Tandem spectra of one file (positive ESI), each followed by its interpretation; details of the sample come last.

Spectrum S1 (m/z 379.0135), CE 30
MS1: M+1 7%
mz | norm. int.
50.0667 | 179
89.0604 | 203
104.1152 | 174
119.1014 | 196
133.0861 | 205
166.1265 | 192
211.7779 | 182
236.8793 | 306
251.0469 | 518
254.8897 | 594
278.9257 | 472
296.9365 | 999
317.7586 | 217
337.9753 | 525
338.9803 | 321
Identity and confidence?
Reads as inorganic or metal-containing ion. (p = 0.80). Retention 10.0 min.

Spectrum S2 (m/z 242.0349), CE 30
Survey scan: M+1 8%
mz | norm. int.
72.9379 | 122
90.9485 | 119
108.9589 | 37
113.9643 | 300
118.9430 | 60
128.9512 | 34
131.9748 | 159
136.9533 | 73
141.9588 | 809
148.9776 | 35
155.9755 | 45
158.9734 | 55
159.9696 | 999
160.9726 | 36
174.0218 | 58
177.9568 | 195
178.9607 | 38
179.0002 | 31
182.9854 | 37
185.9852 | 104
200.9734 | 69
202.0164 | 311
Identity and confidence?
Reads as inorganic or metal-containing ion. (p = 0.80). Retention 9.9 min.

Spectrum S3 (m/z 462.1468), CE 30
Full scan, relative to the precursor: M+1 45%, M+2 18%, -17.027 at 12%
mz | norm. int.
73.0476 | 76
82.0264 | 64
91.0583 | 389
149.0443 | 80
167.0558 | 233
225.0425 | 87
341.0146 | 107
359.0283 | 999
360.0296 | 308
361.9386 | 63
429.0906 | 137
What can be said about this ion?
Reads as siloxane background ion. (p = 0.95). Retention 10.0 min.

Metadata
Study organism: Reticulitermes speratus
Mass spectrometer: Q Exactive
Sample: organism: Reticulitermes speratus; tissue: Queen food; isolate: QF_MT548
